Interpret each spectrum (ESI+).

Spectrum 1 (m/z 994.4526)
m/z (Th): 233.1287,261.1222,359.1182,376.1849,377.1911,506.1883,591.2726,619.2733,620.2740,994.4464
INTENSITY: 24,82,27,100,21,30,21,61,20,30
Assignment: Best ion formula, uncertain: C47H64N9O15+. (p = 0.61). Eluted at 406 s.
Peak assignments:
994.4464 = C47H64N9O15+ precursor
261.1222 = C10H13N8O+
233.1287 = C13H17N2O2+

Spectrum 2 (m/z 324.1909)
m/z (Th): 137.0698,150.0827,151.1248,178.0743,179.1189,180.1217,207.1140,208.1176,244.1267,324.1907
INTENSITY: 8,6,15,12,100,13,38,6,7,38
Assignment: Ion C16H26N3O4+, likely [M+H]+ of C16H25N3O4; structure open. This scan alone may not settle the call. (p = 0.83). Eluted at 414 s.
Peak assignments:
324.1907 = C16H26N3O4+ precursor
207.1140 = C11H15N2O2+ (loss of C5H11NO2)
179.1189 = C10H15N2O+ (loss of C6H11NO3)
178.0743 = C9H10N2O2+•

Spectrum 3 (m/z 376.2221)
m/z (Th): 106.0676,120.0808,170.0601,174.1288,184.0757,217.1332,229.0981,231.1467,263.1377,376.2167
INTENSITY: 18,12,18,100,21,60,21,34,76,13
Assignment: Best ion formula, uncertain: C20H30N3O4+. This scan alone may not settle the call. Eluted at 396 s.

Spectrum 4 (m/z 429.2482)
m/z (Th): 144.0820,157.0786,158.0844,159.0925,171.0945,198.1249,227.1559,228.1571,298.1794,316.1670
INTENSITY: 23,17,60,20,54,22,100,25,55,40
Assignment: Ion C23H33N4O4+, likely [M+H]+ of C23H32N4O4; structure open. (p = 0.80). Eluted at 390 s.
Peak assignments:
316.1670 = C17H22N3O3+ (loss of C6H11NO)
298.1794 = C17H22N4O+•
227.1559 = C15H19N2+
198.1249 = C9H16N3O2+
159.0925 = C10H11N2+
158.0844 = C10H10N2+•
144.0820 = C10H10N+

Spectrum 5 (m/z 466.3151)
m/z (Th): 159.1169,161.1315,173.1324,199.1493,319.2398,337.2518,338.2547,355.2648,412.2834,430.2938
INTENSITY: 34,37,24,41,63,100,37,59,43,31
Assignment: The ion is C26H44NO6+. Eluted at 424 s.

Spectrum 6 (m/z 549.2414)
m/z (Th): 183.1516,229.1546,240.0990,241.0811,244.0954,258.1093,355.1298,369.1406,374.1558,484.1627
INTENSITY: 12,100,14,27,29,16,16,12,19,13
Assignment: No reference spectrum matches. No formula scored well. Eluted at 414 s.

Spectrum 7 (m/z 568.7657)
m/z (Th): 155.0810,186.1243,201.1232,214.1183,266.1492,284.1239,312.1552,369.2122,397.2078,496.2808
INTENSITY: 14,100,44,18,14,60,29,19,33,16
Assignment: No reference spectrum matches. No formula scored well. Eluted at 397 s.

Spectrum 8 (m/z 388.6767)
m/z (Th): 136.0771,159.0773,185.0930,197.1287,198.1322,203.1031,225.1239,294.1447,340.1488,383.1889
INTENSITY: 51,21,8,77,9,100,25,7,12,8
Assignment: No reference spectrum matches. No formula scored well. By mass alone: 159.0773 C6H11N2O3+, 136.0771 C8H10NO+. Commonly read as 136.0771 (tyrosine immonium), though other structures fit. Eluted at 427 s.

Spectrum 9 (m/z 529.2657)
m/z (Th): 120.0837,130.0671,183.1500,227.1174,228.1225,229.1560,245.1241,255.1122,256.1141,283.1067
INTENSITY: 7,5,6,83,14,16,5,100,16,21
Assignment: Best ion formula, uncertain: C27H37N4O7+. Another ion of the same compound would help confirm this. (p = 0.84). Eluted at 391 s.
Peak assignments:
283.1067 = C13H17NO6+•
255.1122 = C12H17NO5+•
229.1560 = C11H21N2O3+
227.1174 = C11H17NO4+•
183.1500 = C10H19N2O+

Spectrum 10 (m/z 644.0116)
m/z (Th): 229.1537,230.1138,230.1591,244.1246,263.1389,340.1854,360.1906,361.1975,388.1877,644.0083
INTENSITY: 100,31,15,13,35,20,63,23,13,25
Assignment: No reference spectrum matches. No formula scored well. Eluted at 432 s.

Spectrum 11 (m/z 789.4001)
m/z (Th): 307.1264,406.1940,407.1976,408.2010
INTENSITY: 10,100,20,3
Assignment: Best ion formula, uncertain: C36H58N6NaO12+. (p = 0.51). Eluted at 386 s.

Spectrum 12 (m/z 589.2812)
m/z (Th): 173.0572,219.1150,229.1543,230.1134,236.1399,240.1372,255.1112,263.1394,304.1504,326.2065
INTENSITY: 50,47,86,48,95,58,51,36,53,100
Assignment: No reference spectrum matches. No formula scored well. Eluted at 380 s.

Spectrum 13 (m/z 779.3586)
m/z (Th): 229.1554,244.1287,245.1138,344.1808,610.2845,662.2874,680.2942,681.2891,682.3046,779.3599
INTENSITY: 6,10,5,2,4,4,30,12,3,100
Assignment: Best ion formula, uncertain: C37H52N6NaO11+. Another ion of the same compound would help confirm this. (p = 0.76). Eluted at 411 s.
Peak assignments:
779.3599 = C37H52N6NaO11+ precursor
662.2874 = C34H40N5O9+ (loss of C3H12NNaO2)
244.1287 = C8H19N3NaO4+
229.1554 = C11H21N2O3+

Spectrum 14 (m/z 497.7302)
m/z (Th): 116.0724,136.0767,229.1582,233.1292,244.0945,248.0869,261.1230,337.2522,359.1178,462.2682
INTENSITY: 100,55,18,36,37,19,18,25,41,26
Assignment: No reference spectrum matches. No formula scored well. By mass alone: 136.0767 C8H10NO+. Commonly read as 136.0767 (tyrosine immonium), though other structures fit. Eluted at 404 s.

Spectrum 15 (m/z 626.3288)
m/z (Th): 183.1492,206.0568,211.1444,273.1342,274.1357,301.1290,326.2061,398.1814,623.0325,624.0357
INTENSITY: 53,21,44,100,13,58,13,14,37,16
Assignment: Ion C31H44N7O7+, likely [M+H]+ of C31H43N7O7; structure open. (p = 0.85). Eluted at 391 s.
Peak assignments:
301.1290 = C14H21O7+
273.1342 = C13H21O6+
211.1444 = C11H19N2O2+
206.0568 = C9H8N3O3+
183.1492 = C10H19N2O+

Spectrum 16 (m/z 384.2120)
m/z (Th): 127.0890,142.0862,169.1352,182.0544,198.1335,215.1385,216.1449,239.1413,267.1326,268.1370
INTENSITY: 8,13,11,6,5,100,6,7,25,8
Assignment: The ion is C18H30N3O6+. This scan alone may not settle the call. Eluted at 384 s.

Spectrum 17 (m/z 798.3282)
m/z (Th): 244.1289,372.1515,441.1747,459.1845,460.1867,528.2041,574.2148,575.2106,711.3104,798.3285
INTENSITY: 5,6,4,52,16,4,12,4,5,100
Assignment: Ion C35H49N7NaO13+, likely [M+Na]+ of C35H49N7O13; structure open. Likely class: Polypeptides. Another ion of the same compound would help confirm this. (p = 0.89). Eluted at 425 s.

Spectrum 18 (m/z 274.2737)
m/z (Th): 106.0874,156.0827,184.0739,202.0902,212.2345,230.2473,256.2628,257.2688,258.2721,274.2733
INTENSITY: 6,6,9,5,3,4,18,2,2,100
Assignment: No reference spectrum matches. No formula scored well. By mass alone: 106.0874 C4H12NO2+. Eluted at 373 s.

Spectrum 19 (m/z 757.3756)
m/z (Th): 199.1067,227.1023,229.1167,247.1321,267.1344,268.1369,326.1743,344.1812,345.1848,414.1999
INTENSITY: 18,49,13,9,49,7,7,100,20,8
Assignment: Best ion formula, uncertain: C37H53N6O11+. (p = 0.78). Eluted at 409 s.
Peak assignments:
267.1344 = C13H19N2O4+
247.1321 = C11H15N6O+
229.1167 = C8H15N5O3+•
199.1067 = C7H13N5O2+•

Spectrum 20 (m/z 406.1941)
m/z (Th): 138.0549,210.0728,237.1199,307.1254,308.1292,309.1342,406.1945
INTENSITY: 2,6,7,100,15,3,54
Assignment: The ion is C18H29N3NaO6+. Another ion of the same compound would help confirm this. Eluted at 384 s.

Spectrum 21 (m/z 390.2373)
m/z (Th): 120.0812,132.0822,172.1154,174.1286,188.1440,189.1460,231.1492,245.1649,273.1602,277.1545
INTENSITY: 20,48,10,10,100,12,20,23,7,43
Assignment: Best ion formula, uncertain: C21H32N3O4+. (p = 0.78). Eluted at 397 s.
Peak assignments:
277.1545 = C15H21N2O3+ (loss of C6H11NO)
273.1602 = C16H21N2O2+ (loss of C5H11NO2)
245.1649 = C15H21N2O+ (loss of C6H11NO3)
231.1492 = C14H19N2O+ (loss of C7H13NO3)
188.1440 = C13H18N+
174.1286 = C12H16N+
132.0822 = C9H10N+
120.0812 = C8H10N+

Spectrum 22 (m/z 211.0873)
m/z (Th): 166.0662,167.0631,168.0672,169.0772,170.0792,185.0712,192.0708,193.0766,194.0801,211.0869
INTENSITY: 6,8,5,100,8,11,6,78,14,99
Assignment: Tentatively 1-acetyl beta carboline, CC(=O)c1nccc2c1[nH]c1ccccc12 (C13H10N2O, [M+H]+). This scan alone may not settle the call. (p = 0.53). Eluted at 439 s.
Structure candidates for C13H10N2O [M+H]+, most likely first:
0.53 1-acetyl beta carboline, CC(=O)c1nccc2c1[nH]c1ccccc12
0.04 1-(9H-pyrido[3,4-b]indol-3-yl)ethanone, CC(=O)c1cc2c(cn1)[nH]c1ccccc12
0.43 something else
Peak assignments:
211.0869 = C13H11N2O+ precursor
193.0766 = C13H9N2+ (loss of H2O)
185.0712 = C11H9N2O+ (loss of C2H2)
169.0772 = C11H9N2+ (loss of C2H2O)
166.0662 = C12H8N+ (loss of CH3NO)

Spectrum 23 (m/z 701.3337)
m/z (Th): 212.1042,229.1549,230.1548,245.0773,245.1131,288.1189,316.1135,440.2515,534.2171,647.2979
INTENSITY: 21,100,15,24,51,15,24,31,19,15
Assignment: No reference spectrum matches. Candidate ion formulas, none certain: C40H44F3N4O4+ (score 0.47, explains 97%). Eluted at 376 s.

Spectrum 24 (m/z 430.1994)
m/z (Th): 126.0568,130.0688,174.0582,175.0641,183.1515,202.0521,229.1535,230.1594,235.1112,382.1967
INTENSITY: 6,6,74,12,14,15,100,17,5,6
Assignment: Ion C19H32N3O6S+, likely [M+H]+ of C19H31N3O6S; structure open. Eluted at 374 s.

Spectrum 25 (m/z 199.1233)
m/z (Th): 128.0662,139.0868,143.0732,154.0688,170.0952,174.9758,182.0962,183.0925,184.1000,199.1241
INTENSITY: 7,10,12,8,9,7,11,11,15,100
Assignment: Ion C13H15N2+, likely [M+H]+ of C13H14N2; structure open. Eluted at 429 s.

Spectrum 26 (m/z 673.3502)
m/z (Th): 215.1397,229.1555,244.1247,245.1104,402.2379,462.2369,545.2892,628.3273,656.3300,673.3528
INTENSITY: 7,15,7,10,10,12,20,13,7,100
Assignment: Ion C31H50N6NaO9+, likely [M+Na]+ of C31H50N6O9; structure open. This scan alone may not settle the call. (p = 0.72). Eluted at 407 s.
Peak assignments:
673.3528 = C31H50N6NaO9+ precursor
656.3300 = C31H47N5NaO9+ (loss of NH3)
245.1104 = C5H17N4O7+
229.1555 = C11H21N2O3+
215.1397 = C10H19N2O3+

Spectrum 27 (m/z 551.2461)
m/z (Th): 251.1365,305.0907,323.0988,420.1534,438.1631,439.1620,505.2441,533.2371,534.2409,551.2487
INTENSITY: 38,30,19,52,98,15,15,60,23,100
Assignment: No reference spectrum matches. No formula scored well. Precursor loses H2O to 533.2371, CH2O2 to 505.2441. Eluted at 390 s.

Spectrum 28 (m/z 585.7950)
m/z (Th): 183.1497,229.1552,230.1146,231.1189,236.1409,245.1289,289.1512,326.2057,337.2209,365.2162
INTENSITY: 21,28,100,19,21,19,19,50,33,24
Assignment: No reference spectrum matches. No formula scored well. Eluted at 382 s.

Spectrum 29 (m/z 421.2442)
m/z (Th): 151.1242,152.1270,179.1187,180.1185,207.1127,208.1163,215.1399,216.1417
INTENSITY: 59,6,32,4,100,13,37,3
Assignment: Ion C21H33N4O5+, likely [M+H]+ of C21H32N4O5; structure open. Likely class: Carboxylic acids and derivatives. (p = 0.83). Eluted at 381 s.
Peak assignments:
215.1399 = C10H19N2O3+
207.1127 = C11H15N2O2+
179.1187 = C10H15N2O+
151.1242 = C9H15N2+

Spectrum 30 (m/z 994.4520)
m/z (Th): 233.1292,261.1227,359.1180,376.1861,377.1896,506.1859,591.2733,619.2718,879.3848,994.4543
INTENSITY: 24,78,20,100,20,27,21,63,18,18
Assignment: Best ion formula, uncertain: C47H64N9O15+. (p = 0.61). Eluted at 373 s.
Peak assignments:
994.4543 = C47H64N9O15+ precursor
261.1227 = C10H13N8O+
233.1292 = C13H17N2O2+

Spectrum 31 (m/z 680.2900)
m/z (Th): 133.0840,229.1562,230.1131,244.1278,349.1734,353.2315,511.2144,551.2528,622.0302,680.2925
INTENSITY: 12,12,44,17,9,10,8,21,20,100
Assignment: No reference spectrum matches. No formula scored well. Precursor loses C5H7NO3 to 551.2528. Eluted at 413 s.

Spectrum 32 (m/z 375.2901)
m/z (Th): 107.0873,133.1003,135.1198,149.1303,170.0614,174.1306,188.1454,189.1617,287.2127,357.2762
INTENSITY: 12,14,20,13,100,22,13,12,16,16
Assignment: Best ion formula, uncertain: C24H39O3+. This scan alone may not settle the call. Some main peaks are unassigned, so the spectrum may be mixed. Eluted at 442 s.

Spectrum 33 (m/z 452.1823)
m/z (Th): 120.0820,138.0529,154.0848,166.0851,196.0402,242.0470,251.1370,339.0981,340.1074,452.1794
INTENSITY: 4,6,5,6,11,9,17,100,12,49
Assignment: Ion C19H31N3NaO6S+, likely [M+Na]+ of C19H31N3O6S; structure open. Likely class: Carboxylic acids and derivatives. This scan alone may not settle the call. (p = 0.89). Eluted at 376 s.
Peak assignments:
452.1794 = C19H31N3NaO6S+ precursor
340.1074 = C13H21N2NaO5S+•
339.0981 = C13H20N2NaO5S+ (loss of C6H11NO)
251.1370 = C11H20N2NaO3+
166.0851 = C7H13NNaO2+
154.0848 = C6H13NNaO2+
138.0529 = C5H9NNaO2+
120.0820 = C8H10N+

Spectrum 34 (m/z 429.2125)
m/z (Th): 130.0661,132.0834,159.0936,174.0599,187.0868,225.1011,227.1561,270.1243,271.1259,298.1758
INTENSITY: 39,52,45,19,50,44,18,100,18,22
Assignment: Ion C22H29N4O5+, likely [M+H]+ of C22H28N4O5; structure open. (p = 0.80). Eluted at 363 s.
Structure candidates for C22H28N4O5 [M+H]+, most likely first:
0.08 CC(C)CC(NC(=O)C(Cc1c[nH]c2ccccc12)NC(=O)C1CCC(=O)N1)C(=O)O (in silico)
0.04 CCC(C)C(NC(=O)C(Cc1c[nH]c2ccccc12)NC(=O)C1CCC(=O)N1)C(=O)O (in silico)
0.88 something else
Peak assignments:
298.1758 = C14H24N3O4+ (loss of C8H5NO)
270.1243 = C15H16N3O2+ (loss of C7H13NO3)
227.1561 = C15H19N2+
225.1011 = C11H15NO4+•
187.0868 = C11H11N2O+
130.0661 = C9H8N+

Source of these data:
Source: Cutibacterium acnes
Mass spectrometer: maXis
Sample: treatment: monoculture; strain: KPA171202; medium: BHI liquid medium; setting: anaerobic culture; material: culture supernatant XAD16 extract; method: C18 reversed phase, ESI positive, maXis Q-TOF
Title: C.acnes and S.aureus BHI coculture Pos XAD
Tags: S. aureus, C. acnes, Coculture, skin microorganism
